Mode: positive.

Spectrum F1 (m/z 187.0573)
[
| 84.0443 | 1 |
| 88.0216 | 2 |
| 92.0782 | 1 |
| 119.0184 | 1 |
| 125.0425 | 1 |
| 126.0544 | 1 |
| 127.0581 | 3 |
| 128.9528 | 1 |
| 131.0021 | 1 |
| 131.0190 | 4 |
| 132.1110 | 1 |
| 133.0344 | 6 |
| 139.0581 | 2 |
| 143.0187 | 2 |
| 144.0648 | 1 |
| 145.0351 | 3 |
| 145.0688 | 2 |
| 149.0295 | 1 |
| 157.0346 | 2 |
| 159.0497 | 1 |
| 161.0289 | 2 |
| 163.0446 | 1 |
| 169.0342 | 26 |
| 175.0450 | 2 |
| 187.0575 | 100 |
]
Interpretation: Ion formula C6H12NaO5+; adduct and structure open. Another ion of the same compound would help confirm this. Retention time: 2.1 min.

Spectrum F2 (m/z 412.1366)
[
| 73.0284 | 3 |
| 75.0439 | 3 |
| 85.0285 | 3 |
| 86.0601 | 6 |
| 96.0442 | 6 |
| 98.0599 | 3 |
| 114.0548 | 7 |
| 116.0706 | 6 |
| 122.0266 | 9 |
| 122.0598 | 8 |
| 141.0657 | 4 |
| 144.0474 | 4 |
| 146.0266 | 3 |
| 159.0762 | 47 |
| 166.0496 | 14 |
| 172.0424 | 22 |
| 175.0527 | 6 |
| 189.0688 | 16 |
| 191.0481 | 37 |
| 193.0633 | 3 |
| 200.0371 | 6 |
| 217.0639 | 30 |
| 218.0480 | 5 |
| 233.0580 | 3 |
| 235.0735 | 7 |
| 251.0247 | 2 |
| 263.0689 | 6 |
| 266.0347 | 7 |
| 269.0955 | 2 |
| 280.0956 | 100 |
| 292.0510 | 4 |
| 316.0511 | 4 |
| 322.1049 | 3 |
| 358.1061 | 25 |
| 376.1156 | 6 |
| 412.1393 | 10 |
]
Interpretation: Neutral losses: 3 H2O to 358.1061, C5H8O4 to 280.0956. Low-mass fragments fit 159.0762 C6H11N2O3+, 122.0598 C7H8NO+, 116.0706 C5H10NO2+, 114.0548 C5H8NO2+, 96.0442 C5H6NO+, 86.0601 C4H8NO+. Retention time: 2.1 min.

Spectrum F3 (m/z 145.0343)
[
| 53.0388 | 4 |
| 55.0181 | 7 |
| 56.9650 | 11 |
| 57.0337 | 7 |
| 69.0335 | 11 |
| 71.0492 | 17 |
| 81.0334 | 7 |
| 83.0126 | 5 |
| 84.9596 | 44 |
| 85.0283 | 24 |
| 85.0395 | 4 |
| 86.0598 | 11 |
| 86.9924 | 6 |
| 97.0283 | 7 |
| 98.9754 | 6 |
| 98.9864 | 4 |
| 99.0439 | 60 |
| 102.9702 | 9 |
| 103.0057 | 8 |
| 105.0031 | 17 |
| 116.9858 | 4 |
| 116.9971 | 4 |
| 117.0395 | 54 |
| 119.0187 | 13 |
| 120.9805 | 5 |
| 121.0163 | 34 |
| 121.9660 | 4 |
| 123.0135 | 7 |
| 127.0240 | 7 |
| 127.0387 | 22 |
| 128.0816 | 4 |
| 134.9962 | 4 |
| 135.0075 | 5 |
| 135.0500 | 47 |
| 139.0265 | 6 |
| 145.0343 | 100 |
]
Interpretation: Neutral losses: H2O to 127.0240, CO to 117.0395. Retention time: 2.1 min.

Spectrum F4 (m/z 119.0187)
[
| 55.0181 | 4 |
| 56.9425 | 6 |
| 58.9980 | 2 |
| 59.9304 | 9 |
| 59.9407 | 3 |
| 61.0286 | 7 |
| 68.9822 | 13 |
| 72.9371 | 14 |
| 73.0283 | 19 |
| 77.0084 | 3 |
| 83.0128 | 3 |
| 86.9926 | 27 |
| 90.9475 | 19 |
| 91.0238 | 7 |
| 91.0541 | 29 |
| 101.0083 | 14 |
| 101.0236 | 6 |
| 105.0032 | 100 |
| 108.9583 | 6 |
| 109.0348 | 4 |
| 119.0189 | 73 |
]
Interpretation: Likely magnesium adduct ion: MgC2H7O4+. Retention time: 2.1 min.

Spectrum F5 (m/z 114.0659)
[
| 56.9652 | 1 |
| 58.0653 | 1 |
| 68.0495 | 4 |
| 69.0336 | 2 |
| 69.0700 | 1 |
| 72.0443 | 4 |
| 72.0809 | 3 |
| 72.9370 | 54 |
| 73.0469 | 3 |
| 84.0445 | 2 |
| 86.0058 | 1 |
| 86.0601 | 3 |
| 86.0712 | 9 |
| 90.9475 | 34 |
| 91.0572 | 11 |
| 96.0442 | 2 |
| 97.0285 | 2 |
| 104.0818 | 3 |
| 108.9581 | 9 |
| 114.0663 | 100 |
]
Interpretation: Ion formula C4H8N3O+; adduct and structure open. This scan alone may not settle the call. Retention time: 2.1 min.

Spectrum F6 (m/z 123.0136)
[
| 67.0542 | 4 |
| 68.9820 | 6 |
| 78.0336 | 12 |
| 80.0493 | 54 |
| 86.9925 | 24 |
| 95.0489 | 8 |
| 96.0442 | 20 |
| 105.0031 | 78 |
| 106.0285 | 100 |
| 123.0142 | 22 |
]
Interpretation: Neutral losses: H2O to 105.0031, 2 H2O to 86.9925. Low-mass fragments fit 78.0336 C5H4N+. Retention time: 2.1 min.

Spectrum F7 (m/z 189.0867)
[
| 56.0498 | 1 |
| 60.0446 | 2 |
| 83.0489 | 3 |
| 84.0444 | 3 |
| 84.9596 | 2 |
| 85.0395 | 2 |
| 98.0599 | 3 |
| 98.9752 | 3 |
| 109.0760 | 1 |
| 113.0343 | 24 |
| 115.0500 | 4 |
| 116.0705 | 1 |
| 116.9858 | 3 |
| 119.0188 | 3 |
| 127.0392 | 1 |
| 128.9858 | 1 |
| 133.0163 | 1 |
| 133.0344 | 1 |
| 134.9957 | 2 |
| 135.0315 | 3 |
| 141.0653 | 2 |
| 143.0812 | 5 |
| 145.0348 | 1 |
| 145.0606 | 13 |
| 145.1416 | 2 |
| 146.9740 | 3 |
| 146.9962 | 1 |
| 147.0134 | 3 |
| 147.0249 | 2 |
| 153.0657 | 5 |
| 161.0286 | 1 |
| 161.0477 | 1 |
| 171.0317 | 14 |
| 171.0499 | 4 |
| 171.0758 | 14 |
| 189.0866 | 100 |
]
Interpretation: Ion formula C7H13N2O4+; adduct and structure open. This scan alone may not settle the call. Retention time: 2.1 min.
Peaks: 56.0498 C3H6N+ | 60.0446 C2H6NO+ | 83.0489 C5H7O+ | 84.0444 C4H6NO+ | 85.0395 C3H5N2O+ | 98.0599 C5H8NO+ | 109.0760 C6H9N2+ | 113.0343 C4H5N2O2+ | 115.0500 C4H7N2O2+ | 116.0705 C5H10NO2+ | 127.0392 C6H7O3+ | 135.0315 C7H5NO2+• | 141.0653 C6H9N2O2+ | 143.0812 C6H11N2O2+ | 145.0606 C5H9N2O3+ | 153.0657 C7H9N2O2+ | 171.0758 C7H11N2O3+ | 189.0866 precursor

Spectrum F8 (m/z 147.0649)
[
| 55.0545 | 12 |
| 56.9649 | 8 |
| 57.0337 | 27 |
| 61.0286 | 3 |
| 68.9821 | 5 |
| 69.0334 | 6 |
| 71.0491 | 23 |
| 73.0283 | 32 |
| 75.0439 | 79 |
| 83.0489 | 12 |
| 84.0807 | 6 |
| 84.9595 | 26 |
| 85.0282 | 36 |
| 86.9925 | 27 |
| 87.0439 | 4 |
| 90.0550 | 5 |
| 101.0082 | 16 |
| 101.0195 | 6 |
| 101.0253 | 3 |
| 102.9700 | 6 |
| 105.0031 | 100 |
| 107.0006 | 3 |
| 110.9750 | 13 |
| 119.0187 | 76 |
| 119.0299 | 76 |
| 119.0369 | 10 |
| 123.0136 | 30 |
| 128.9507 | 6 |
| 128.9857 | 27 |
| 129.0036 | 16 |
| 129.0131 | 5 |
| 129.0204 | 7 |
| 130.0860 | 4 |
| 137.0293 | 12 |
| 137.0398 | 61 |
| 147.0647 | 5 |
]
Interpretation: Best ion formula, uncertain: C6H11O4+. Much of the strong signal is not assigned to this ion. Retention time: 2.1 min.

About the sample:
Sample origin: Homo sapiens
Preparation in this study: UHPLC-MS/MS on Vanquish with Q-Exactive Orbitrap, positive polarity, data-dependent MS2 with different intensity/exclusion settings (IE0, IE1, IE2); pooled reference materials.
Material: meconium
Method: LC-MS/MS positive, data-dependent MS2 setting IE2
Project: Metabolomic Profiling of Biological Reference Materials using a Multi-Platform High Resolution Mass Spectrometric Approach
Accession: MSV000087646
